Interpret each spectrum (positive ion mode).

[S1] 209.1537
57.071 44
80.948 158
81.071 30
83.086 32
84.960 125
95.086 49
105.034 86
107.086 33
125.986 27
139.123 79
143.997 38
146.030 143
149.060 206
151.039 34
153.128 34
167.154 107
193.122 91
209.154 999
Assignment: Tentative composition C13H21O2+. This scan alone may not settle the call. Elutes at 279 s.

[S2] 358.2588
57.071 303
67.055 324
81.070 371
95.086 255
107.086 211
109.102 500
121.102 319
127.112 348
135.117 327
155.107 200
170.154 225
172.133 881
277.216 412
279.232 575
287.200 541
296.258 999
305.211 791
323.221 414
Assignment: Tentative composition C19H36NO5+. Confidence 0.81. Elutes at 279 s.
Annotated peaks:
  296.258 C18H34NO2+
  279.232 C18H31O2+
  172.133 C9H18NO2+
  170.154 C10H20NO+
  155.107 C9H15O2+
  135.117 C10H15+
  127.112 C8H15O+
  121.102 C9H13+
  109.102 C8H13+
  107.086 C8H11+
  95.086 C7H11+
  81.070 C6H9+
  67.055 C5H7+
  57.071 C4H9+

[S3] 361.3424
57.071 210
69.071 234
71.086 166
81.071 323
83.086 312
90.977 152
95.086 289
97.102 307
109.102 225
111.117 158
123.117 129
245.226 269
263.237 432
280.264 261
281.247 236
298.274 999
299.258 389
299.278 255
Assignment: By mass alone: 123.117 C9H15+, 111.117 C8H15+, 109.102 C8H13+, 97.102 C7H13+, 95.086 C7H11+, 83.086 C6H11+, 81.071 C6H9+. Formula: undetermined. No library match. Elutes at 280 s.

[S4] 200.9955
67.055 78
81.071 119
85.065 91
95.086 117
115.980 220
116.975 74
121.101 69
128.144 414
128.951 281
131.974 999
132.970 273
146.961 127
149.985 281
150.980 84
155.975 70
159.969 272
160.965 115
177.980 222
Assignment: Reads as inorganic or metal-containing ion. Confidence 0.80. Elutes at 280 s.

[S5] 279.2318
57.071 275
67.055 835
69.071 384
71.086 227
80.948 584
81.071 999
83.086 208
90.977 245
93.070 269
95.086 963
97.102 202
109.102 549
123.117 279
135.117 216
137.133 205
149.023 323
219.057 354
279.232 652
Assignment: A weak lead: FA 18:2;O, C18H32O3, [M+H-H2O]+. Confidence 0.55. Elutes at 280 s.
Annotated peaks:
  279.232 C18H31O2+ precursor
  137.133 C10H17+
  135.117 C10H15+
  123.117 C9H15+
  109.102 C8H13+
  97.102 C7H13+
  95.086 C7H11+
  93.070 C7H9+
  83.086 C6H11+
  81.071 C6H9+
  71.086 C5H11+
  69.071 C5H9+
  67.055 C5H7+
  57.071 C4H9+

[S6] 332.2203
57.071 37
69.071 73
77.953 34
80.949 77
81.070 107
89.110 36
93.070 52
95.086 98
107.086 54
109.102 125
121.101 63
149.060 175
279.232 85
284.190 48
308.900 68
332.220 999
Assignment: Tentative composition C18H31NNaO3+. This scan alone may not settle the call. Confidence 0.81. Elutes at 282 s.
Annotated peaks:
  332.220 C18H31NNaO3+ precursor
  279.232 C18H31O2+
  149.060 C9H9O2+
  121.101 C9H13+
  109.102 C8H13+
  107.086 C8H11+
  95.086 C7H11+
  93.070 C7H9+
  81.070 C6H9+
  69.071 C5H9+
  57.071 C4H9+

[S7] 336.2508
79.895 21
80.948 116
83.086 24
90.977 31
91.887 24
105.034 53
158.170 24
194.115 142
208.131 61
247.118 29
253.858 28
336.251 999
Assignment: Ion formula C18H35NNaO3+; adduct and structure open. This scan alone may not settle the call. Confidence 0.92. Elutes at 282 s.
Annotated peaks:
  336.251 C18H35NNaO3+ precursor
  208.131 C10H19NNaO2+
  194.115 C9H17NNaO2+
  105.034 C7H5O+
  83.086 C6H11+
Candidates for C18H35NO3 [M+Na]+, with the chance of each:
  N-palmitoylglycine, CCCCCCCCCCCCCCCC(=O)NCC(=O)O: 0.13
  2-(dodecanoylamino)-4-methylpentanoic acid, CCCCCCCCCCCC(=O)NC(CC(C)C)C(=O)O: 0.03
  GABA-C14:0, CCCCCCCCCCCCCC(=O)NCCCC(=O)O: 0.03
  something else: 0.81

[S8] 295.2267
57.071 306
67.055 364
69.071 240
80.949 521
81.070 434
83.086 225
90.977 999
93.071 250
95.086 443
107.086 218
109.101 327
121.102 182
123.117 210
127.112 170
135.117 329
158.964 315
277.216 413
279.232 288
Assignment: Ion formula C18H31O3+; adduct and structure open. Confidence 1.00. Elutes at 284 s.
Annotated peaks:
  277.216 C18H29O2+
  135.117 C10H15+
  127.112 C8H15O+
  123.117 C9H15+
  121.102 C9H13+
  109.101 C8H13+
  107.086 C8H11+
  95.086 C7H11+
  93.071 C7H9+
  83.086 C6H11+
  81.070 C6H9+
  69.071 C5H9+
  67.055 C5H7+
  57.071 C4H9+

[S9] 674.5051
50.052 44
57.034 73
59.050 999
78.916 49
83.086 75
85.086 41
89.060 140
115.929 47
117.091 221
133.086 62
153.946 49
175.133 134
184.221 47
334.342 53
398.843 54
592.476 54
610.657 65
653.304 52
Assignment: [M+NH4]+ of C33H68O12, probably PPG (11), CC(O)COC(C)COC(C)COC(C)COC(C)COC(C)COC(C)COC(C)COC(C)COC(C)COC(C)CO. Likely class: Organooxygen compounds. Confidence 0.85. Elutes at 284 s.
Annotated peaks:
  175.133 C9H19O3+
  133.086 C6H13O3+
  117.091 C6H13O2+
  89.060 C4H9O2+
  83.086 C6H11+
  59.050 C3H7O+
  57.034 C3H5O+
Candidates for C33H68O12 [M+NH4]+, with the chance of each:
  PPG (11), CC(O)COC(C)COC(C)COC(C)COC(C)COC(C)COC(C)COC(C)COC(C)COC(C)COC(C)CO: 0.85
  something else: 0.15

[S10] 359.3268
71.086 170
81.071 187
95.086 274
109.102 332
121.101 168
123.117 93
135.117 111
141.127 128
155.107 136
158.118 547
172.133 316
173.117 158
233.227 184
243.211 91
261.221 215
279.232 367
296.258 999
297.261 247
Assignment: Tentative composition C20H43N2O3+. Confidence 0.67. Elutes at 285 s.
Annotated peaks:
  296.258 C18H34NO2+
  233.227 C17H29+
  173.117 C9H17O3+
  172.133 C9H18NO2+
  158.118 C8H16NO2+
  155.107 C9H15O2+
  141.127 C9H17O+
  135.117 C10H15+
  123.117 C9H15+
  121.101 C9H13+
  109.102 C8H13+
  95.086 C7H11+
  81.071 C6H9+
  71.086 C5H11+

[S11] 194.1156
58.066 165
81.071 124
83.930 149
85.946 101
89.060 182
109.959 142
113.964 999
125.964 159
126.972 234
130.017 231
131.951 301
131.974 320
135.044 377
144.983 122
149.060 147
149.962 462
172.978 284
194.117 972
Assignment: Reads as inorganic or metal-containing ion. This scan alone may not settle the call. Confidence 0.78. Elutes at 286 s.

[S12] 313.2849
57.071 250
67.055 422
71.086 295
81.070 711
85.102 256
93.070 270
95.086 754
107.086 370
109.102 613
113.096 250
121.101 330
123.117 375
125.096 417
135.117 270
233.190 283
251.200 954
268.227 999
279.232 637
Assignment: Losses from the precursor: C2H7N to 268.227. By mass alone: 135.117 C10H15+, 125.096 C8H13O+, 123.117 C9H15+, 121.101 C9H13+, 113.096 C7H13O+, 109.102 C8H13+, 107.086 C8H11+, 95.086 C7H11+, 93.070 C7H9+, 85.102 C6H13+, 81.070 C6H9+. Formula: undetermined. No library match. Elutes at 287 s.

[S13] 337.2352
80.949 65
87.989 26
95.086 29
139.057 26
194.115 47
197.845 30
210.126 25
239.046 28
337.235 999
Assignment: Ion formula C18H34NaO4+; adduct and structure open. This ion alone may not settle the call. Elutes at 287 s.

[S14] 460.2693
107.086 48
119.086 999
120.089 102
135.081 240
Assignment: Tentative formulas, best first: C26H38NO6+ (score 0.86, explains 72%). Assuming C26H38NO6+: fragments: 135.081 C9H11O+, 119.086 C9H11+, 107.086 C8H11+. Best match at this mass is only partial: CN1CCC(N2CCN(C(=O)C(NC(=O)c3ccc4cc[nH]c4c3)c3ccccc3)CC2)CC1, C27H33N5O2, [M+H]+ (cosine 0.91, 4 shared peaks). Elutes at 288 s.

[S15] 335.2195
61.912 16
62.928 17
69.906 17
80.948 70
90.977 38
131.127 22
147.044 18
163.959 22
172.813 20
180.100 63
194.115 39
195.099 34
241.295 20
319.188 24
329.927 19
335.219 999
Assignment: Ion formula C18H32NaO4+; adduct and structure open. This scan alone may not settle the call. Elutes at 290 s.

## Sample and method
Sample origin: Homo sapiens
Instrument: Q Exactive
Study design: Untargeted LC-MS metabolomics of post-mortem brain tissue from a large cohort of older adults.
Material: brain tissue
Project: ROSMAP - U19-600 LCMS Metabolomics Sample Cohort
Keywords: brain
